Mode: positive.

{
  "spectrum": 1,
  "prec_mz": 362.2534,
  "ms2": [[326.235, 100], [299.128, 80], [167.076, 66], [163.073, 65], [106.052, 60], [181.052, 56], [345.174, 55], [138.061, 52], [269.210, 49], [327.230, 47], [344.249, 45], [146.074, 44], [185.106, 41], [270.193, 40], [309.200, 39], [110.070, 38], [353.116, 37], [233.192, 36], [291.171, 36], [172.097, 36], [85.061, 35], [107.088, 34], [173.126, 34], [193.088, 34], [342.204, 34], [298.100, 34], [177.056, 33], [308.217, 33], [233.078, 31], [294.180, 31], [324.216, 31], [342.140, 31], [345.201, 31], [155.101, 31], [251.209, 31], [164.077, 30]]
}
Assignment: Ion formula probably C18H36NO6+. This scan alone may not settle the call. Much of the strong signal is not assigned to this ion. Retention 192 s.

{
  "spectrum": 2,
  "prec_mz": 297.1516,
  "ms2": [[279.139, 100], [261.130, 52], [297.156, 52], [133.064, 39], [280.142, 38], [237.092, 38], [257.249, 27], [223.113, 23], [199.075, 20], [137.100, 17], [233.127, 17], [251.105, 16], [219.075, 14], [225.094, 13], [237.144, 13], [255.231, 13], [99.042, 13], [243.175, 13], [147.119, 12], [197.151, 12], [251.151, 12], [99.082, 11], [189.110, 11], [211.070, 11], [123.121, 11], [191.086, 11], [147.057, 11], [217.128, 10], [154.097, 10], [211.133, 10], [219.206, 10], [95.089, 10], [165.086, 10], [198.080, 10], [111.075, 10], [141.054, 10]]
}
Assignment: Losses from the precursor: 2 H2O to 261.130. Low-mass fragments fit 99.082 C6H11O+. Retention 193 s.

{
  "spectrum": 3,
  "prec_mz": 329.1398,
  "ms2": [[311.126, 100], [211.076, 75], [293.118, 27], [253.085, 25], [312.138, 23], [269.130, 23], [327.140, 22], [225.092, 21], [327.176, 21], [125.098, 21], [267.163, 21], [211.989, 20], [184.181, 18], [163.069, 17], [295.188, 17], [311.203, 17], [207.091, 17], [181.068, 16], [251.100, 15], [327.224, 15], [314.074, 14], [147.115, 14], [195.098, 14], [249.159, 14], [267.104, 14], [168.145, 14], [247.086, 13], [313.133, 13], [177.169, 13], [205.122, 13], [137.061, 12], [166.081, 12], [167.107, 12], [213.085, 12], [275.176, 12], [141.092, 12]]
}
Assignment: Composition C19H21O5+; not identified further. This scan alone may not settle the call. Much of the strong signal is not assigned to this ion. Retention 193 s.

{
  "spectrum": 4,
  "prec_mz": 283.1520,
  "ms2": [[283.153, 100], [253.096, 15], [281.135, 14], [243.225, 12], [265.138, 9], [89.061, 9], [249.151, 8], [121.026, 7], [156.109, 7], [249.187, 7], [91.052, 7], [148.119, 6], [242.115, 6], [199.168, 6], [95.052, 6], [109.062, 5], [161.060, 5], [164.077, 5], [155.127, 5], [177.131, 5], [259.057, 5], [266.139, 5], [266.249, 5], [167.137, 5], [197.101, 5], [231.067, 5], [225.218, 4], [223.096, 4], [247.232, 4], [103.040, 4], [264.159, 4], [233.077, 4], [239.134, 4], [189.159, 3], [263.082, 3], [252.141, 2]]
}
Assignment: Ion formula probably C15H23O5+. This scan alone may not settle the call. Retention 193 s.

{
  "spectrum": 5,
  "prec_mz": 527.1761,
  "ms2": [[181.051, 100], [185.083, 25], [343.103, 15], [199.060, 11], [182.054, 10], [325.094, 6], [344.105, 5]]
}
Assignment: [M+H]+ of C24H30O13; a weak lead is COc1cc(C(=O)OCC2OC(Oc3cc(OC)c(OC)c(OC)c3)C(O)C(O)C2O)cc(OC)c1O or something close to it. (p = 0.53). Retention 194 s.
Peak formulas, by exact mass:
  181.051: C9H9O4+
  199.060: C9H11O5+
  343.103: C15H19O9+ (C9H12O4 lost)
Possible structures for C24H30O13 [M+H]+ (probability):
  COc1cc(C(=O)OCC2OC(Oc3cc(OC)c(OC)c(OC)c3)C(O)C(O)C2O)cc(OC)c1O: 12%
  COc1cc(OC)c(OC2OC(COC(=O)c3cc(OC)c(O)c(OC)c3)C(O)C(O)C2O)c(OC)c1 (in silico): 4%
  not listed: 84%

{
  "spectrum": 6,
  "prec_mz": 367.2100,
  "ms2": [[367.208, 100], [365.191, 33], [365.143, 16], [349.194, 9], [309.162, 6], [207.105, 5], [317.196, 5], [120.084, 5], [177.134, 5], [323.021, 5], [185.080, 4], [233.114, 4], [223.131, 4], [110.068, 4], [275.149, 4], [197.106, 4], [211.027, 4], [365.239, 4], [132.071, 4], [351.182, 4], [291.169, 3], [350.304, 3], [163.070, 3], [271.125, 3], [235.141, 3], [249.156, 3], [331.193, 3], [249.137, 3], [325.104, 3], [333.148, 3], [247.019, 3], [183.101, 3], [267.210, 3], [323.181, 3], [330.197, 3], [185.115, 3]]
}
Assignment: Ion formula probably C18H32NaO6+. This scan alone may not settle the call. Retention 194 s.

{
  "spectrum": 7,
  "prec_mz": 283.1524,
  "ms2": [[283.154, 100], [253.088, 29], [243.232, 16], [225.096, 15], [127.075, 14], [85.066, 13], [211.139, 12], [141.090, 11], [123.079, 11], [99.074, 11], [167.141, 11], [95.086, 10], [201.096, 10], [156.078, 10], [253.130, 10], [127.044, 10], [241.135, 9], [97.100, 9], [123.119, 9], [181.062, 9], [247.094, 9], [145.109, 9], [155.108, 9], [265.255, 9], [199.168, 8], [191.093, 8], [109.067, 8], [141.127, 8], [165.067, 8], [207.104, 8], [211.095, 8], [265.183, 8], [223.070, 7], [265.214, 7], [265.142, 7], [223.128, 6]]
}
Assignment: Ion formula probably C15H23O5+. This scan alone may not settle the call. Retention 194 s.

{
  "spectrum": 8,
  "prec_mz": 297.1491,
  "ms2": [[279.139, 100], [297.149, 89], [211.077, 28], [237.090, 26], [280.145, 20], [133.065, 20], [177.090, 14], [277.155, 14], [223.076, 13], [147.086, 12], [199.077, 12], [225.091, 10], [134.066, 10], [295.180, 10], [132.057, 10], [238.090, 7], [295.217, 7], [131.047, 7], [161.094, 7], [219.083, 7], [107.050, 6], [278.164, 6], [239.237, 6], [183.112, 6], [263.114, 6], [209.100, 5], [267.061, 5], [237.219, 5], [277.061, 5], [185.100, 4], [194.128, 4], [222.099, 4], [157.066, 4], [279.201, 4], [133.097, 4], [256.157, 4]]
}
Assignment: Ion formula probably C19H21O3+. (p = 0.87). Retention 199 s.
Peak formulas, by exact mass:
  107.050: C7H7O+ (C12H14O2 lost)
  133.065: C9H9O+ (C10H12O2 lost)
  177.090: C11H13O2+ (C8H8O lost)
  211.077: C14H11O2+ (C5H10O lost)
  223.076: C15H11O2+ (C4H10O lost)
  225.091: C15H13O2+ (C4H8O lost)
  237.090: C16H13O2+ (C3H8O lost)
  279.139: C19H19O2+ (H2O lost)
  297.149: C19H21O3+ precursor
Possible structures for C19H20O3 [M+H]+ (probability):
  Cryptotanshinone, CC1COC2=C1C(=O)C(=O)c1c2ccc2c1CCCC2(C)C: 10%
  OCc1cccc2c1OC(c1ccc(O)cc1)C1CCCC21: 5%
  not listed: 85%

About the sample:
Organism or sample type: Homo sapiens
MS platform: maXis
Preparation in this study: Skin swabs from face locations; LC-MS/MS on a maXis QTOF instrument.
This injection: time: day 1, 0 hours after first use; treatment: Colgate facial cleanser; material: facial skin swab
Dataset: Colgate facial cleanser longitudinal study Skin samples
Tags: Facial cleanser, skin, temporal
